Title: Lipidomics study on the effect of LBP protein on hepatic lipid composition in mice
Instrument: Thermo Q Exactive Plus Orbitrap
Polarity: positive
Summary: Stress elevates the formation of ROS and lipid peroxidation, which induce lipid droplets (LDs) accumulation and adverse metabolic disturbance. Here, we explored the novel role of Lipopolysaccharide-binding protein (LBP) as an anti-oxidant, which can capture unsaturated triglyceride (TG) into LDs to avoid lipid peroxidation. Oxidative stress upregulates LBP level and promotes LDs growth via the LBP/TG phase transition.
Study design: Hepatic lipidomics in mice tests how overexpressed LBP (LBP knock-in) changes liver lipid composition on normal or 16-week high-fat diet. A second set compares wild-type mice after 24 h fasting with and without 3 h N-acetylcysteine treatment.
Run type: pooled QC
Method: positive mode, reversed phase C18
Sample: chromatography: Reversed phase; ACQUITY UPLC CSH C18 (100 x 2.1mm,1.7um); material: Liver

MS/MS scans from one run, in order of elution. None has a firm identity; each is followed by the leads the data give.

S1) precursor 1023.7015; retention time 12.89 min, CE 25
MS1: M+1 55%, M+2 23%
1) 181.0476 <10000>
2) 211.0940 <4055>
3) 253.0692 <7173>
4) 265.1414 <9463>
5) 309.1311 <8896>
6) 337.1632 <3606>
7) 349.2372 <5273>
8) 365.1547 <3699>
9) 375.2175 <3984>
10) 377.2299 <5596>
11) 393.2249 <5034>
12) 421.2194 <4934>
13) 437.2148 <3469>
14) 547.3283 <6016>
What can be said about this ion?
No confident formula. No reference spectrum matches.

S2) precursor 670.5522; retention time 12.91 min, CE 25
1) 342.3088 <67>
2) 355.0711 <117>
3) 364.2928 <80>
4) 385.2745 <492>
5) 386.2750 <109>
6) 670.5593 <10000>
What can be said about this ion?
Ion formula probably C43H73O5+. What was isolated is the M+1 isotope of that ion. The spectrum may be mixed.

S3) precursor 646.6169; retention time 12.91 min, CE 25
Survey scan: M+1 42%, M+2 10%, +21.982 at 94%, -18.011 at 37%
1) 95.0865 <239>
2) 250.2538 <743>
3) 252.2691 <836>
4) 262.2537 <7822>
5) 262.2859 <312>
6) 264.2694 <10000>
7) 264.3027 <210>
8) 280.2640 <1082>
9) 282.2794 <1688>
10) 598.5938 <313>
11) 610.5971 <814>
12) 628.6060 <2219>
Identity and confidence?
Ion formula probably C42H80NO3+. A better scan would help confirm this.
